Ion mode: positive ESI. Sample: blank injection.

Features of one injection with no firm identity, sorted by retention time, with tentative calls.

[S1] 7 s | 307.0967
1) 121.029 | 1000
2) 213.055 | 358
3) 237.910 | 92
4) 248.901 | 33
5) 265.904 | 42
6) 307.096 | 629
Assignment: Tentative composition C19H15O4+.
Assigned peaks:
121.029 C7H5O2+
213.055 C13H9O3+
307.096 precursor
Candidates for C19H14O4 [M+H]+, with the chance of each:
0.46 Cc1ccc2occ(C=CC(=O)c3ccccc3O)c(=O)c2c1
0.54 something else

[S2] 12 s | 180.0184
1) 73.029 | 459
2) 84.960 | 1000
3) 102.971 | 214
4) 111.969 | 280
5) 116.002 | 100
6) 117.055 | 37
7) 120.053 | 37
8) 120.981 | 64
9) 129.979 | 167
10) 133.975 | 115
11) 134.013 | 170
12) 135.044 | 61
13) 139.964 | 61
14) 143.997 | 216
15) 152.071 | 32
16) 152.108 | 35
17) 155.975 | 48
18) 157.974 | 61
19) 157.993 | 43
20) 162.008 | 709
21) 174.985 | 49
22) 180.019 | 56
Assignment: Neutral losses: H2O to 162.008, 2 H2O to 143.997, CH2O2 to 134.013, CH2O2 + H2O to 116.002. Formula: undetermined. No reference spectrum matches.

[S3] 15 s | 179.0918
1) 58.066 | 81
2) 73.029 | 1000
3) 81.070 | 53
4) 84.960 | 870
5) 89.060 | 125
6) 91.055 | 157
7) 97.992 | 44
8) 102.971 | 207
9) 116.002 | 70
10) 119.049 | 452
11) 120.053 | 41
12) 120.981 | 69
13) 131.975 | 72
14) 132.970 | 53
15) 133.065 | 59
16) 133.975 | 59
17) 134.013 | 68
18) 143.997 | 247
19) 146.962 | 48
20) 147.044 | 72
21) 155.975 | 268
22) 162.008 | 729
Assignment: Formula: undetermined. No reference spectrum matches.
